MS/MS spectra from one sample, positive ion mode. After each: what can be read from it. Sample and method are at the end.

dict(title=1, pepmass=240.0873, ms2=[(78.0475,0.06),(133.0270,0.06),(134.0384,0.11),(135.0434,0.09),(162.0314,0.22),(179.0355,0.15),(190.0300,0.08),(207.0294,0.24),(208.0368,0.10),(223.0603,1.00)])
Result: [M+NH4]+ of C11H10O5; a weak lead is Isofraxidin, COc1cc2ccc(=O)oc2c(OC)c1O or something close to it. tR 134 s.
Annotated peaks: m/z 223.0603 C11H11O5+ | m/z 179.0355 C9H7O4+ | m/z 135.0434 C8H7O2+ | m/z 133.0270 C8H5O2+

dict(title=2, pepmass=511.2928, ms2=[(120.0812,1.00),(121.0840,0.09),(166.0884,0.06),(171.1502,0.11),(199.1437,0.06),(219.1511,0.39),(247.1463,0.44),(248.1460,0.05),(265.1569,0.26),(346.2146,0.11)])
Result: [M+H]+ of C28H38N4O5; a weak lead is Bilaid A, CC(C)C(NC(=O)C(N)Cc1ccccc1)C(=O)NC(C(=O)NC(Cc1ccccc1)C(=O)O)C(C)C or something close to it. tR 183 s.
Annotated peaks: m/z 248.1460 C18H18N+ | m/z 219.1511 C13H19N2O+ | m/z 199.1437 C10H19N2O2+ | m/z 171.1502 C9H19N2O+ | m/z 120.0812 C8H10N+
Possible structures for C28H38N4O5 [M+H]+ (probability): Bilaid A, CC(C)C(NC(=O)C(N)Cc1ccccc1)C(=O)NC(C(=O)NC(Cc1ccccc1)C(=O)O)C(C)C, p=0.69 | none of these, p=0.31

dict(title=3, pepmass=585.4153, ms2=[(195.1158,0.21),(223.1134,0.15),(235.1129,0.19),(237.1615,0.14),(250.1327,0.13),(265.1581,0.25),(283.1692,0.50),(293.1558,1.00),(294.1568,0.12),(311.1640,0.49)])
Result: Best ion formula, uncertain: C36H57O6+. tR 317 s.
Annotated peaks: m/z 311.1640 C20H23O3+ | m/z 293.1558 C20H21O2+ | m/z 283.1692 C19H23O2+ | m/z 265.1581 C19H21O+ | m/z 237.1615 C18H21+ | m/z 235.1129 C17H15O+ | m/z 223.1134 C16H15O+ | m/z 195.1158 C15H15+

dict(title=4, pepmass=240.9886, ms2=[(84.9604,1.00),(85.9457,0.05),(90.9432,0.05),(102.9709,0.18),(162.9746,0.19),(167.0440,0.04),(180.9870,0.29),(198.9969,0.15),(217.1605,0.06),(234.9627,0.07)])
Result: Likely inorganic or metal-containing ion. tR 473 s.

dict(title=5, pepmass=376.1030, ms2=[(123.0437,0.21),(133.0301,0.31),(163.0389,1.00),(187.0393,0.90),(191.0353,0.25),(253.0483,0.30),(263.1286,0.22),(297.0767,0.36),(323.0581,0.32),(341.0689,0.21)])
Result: [M+NH4]+ of C18H14O8; probably O=C(O)C=Cc1ccc2c(c1)OC(C(=O)O)C(c1ccc(O)c(O)c1)O2 or a near isomer. Class: Benzodioxanes. tR 142 s.
Annotated peaks: m/z 341.0689 C18H13O7+ | m/z 323.0581 C18H11O6+ | m/z 297.0767 C17H13O5+ | m/z 253.0483 C15H9O4+ | m/z 191.0353 C10H7O4+ | m/z 187.0393 C11H7O3+ | m/z 163.0389 C9H7O3+ | m/z 133.0301 C8H5O2+ | m/z 123.0437 C7H7O2+
Possible structures for C18H14O8 [M+NH4]+ (probability): O=C(O)C=Cc1ccc2c(c1)OC(C(=O)O)C(c1ccc(O)c(O)c1)O2, p=0.21 | O=C(O)C=Cc1ccc2c(c1)OC(c1cc(O)cc(O)c1)C(C(=O)O)O2, p=0.11 | O=C(O)C=Cc1ccc2c(c1)OC(C(=O)O)C(c1cc(O)cc(O)c1)O2, p=0.07 | none of these, p=0.61

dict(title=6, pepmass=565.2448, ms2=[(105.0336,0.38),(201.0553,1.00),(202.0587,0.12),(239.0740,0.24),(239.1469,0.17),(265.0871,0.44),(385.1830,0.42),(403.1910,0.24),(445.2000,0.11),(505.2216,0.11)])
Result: Ion formula C32H37O9+; adduct and structure open. Class: Steroids and steroid derivatives. tR 224 s.
Annotated peaks: m/z 505.2216 C30H33O7+ | m/z 445.2000 C28H29O5+ | m/z 403.1910 C26H27O4+ | m/z 265.0871 C17H13O3+ | m/z 239.1469 C10H23O6+ | m/z 239.0740 C8H15O8+ | m/z 201.0553 C12H9O3+ | m/z 105.0336 C7H5O+
Possible structures (probability): Phenylpyropene A, CC(=O)OCC1(C)C(OC(C)=O)CCC2(C)C1CC(OC(C)=O)C1(C)Oc3cc(-c4ccccc4)oc(=O)c3C(O)C21 as [M+H-H2O]+, p=0.30 | 5-Olefin phenylpyropene A, CC(=O)OCC1(C)C(OC(C)=O)CCC2(C)C3=Cc4c(cc(-c5ccccc5)oc4=O)OC3(C)C(OC(C)=O)CC21 as [M+H]+, p=0.21 | none of these, p=0.49

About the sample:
Instrument: Maxis II HD Bruker q-TOF
Material: 4-[(E)-3-methoxyprop-1-enyl]benzene-1,2-diol
Run type: standard
Study: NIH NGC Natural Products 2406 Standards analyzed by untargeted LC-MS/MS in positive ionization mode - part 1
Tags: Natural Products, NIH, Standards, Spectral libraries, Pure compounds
